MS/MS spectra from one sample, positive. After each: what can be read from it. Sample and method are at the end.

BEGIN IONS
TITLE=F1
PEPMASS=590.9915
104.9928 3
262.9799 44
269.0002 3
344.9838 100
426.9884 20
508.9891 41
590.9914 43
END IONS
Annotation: Likely inorganic or metal-containing ion. Retention time: 0.4 min.

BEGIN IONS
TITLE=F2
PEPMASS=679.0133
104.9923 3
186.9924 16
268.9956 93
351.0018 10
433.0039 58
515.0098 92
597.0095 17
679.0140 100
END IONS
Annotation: Likely salt cluster ion: C16H24O16Na9+. Retention time: 0.4 min.

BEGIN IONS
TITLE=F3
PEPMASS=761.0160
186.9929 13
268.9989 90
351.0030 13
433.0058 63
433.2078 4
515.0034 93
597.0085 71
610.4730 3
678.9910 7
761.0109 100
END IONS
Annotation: Likely salt cluster ion: C18H27O18Na10+. Retention time: 0.4 min.

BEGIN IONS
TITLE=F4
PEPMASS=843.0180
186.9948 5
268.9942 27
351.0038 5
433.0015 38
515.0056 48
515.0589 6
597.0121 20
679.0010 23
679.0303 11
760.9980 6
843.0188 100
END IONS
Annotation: Likely salt cluster ion: C20H30O20Na11+. Retention time: 0.4 min.

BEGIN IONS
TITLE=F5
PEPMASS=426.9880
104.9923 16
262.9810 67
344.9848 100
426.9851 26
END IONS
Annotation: Likely inorganic or metal-containing ion. Retention time: 0.4 min.

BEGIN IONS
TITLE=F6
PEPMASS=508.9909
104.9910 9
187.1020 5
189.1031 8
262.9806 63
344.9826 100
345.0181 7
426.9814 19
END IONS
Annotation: Likely inorganic or metal-containing ion. Retention time: 0.4 min.

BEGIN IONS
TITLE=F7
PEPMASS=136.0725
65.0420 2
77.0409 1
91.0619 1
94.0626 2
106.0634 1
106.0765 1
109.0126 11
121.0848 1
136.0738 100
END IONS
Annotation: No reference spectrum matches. No confident formula. Losses from the precursor: C2H2O to 94.0626. Retention time: 0.5 min.

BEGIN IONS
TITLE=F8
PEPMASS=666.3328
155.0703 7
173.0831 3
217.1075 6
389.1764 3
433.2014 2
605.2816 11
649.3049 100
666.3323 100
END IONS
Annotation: Ion C30H52NO15+, likely [M+NH4]+ of C30H48O15; structure open. Class: Carboxylic acids and derivatives. Retention time: 0.5 min.
Annotated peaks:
155.0703 C8H11O3+
217.1075 C10H17O5+
605.2816 C28H45O14+ loss of C2H7NO
649.3049 C30H49O15+ loss of NH3
666.3323 C30H52NO15+ (precursor)
Possible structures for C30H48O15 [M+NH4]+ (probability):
O=C1CCCCC(=O)OCCOCCOC(=O)CCCCC(=O)OCCOCCOC(=O)CCCCC(=O)OCCOCCO1 (in silico), p=0.20
something else, p=0.80

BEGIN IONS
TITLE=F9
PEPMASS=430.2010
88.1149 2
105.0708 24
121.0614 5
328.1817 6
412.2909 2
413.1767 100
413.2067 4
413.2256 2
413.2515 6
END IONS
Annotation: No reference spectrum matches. Formula candidates: C27H28NO4+, score 0.84. Under C27H28NO4+: main product ions: 413.1767 C27H25O4+, 105.0708 C8H9+. Retention time: 0.5 min.

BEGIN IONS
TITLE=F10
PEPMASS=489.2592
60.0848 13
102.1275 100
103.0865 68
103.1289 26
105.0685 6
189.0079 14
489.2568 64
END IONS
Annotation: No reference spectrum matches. No confident formula. By mass alone: 103.0865 C4H11N2O+, 102.1275 C6H16N+. Retention time: 0.6 min.

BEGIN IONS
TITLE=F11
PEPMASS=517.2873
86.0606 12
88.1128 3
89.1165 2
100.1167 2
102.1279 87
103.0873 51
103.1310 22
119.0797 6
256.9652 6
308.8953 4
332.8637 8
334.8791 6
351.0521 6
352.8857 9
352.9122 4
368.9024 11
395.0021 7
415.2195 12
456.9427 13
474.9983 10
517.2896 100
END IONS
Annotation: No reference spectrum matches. No confident formula. By mass alone: 103.0873 C4H11N2O+, 102.1279 C6H16N+, 86.0606 C4H8NO+. Retention time: 0.7 min.

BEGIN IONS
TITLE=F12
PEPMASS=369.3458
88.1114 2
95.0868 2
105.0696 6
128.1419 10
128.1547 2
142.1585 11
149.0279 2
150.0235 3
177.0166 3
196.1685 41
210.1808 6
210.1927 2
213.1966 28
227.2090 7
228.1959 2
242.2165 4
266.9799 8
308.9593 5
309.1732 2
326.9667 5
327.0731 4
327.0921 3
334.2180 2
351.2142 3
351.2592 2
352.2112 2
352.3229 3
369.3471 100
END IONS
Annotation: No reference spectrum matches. Formula candidates: C22H45N2O2+, score 0.49. By mass alone: 142.1585 C9H20N+, 105.0696 C8H9+. Retention time: 0.8 min.

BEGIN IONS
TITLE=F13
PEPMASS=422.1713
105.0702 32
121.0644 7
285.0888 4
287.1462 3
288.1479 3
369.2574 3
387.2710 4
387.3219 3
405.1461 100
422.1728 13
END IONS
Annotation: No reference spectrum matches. Formula candidates: C23H24N3O5+, score 0.82. Under C23H24N3O5+: main product ions: 405.1461 C23H21N2O5+, 121.0644 C8H9O+, 105.0702 C8H9+. Losses from the precursor: NH3 to 405.1461. Retention time: 0.8 min.

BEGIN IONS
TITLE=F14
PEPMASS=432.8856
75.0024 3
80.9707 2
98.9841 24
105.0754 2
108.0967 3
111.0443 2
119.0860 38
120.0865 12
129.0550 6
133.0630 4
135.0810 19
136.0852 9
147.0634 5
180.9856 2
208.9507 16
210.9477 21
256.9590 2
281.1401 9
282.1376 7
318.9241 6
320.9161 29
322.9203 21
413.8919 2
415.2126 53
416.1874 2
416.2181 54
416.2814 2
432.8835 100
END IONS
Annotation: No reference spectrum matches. No confident formula. By mass alone: 135.0810 C9H11O+, 129.0550 C6H9O3+, 119.0860 C9H11+. Retention time: 0.8 min.

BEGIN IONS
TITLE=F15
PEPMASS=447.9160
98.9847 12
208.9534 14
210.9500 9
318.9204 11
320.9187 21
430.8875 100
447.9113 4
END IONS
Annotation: Likely inorganic or metal-containing ion. Retention time: 0.8 min.

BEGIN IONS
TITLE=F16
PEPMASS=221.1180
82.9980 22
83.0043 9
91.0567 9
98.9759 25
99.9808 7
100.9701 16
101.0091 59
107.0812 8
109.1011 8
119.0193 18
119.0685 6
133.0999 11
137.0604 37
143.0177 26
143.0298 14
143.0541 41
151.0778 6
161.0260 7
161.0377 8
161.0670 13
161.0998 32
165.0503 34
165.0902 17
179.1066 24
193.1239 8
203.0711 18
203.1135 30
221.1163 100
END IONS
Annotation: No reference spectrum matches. No confident formula. Losses from the precursor: CO to 193.1239, C2H2O to 179.1066. By mass alone: 109.1011 C8H13+. Retention time: 0.9 min.

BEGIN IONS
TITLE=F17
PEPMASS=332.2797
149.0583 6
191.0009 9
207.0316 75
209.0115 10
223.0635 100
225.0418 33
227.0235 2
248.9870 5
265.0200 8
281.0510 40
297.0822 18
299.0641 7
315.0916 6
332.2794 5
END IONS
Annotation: Likely siloxane background ion. Retention time: 0.9 min.

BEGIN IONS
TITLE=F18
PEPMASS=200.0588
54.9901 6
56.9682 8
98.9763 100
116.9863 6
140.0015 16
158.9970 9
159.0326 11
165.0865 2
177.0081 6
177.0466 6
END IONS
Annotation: Likely calcium adduct ion: CaC7H14NO3+. Retention time: 0.9 min.

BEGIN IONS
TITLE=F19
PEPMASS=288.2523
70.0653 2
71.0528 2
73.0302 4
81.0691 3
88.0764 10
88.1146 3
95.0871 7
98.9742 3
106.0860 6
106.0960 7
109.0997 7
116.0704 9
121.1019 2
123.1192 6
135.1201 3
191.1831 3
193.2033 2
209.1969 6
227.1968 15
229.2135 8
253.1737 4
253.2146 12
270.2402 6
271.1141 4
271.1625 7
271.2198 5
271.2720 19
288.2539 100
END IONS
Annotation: Best ion formula, uncertain: C16H34NO3+. Retention time: 0.9 min.

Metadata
Run type: standard
Method: reversed phase LC-QTOF
Material: lipid standards
Project: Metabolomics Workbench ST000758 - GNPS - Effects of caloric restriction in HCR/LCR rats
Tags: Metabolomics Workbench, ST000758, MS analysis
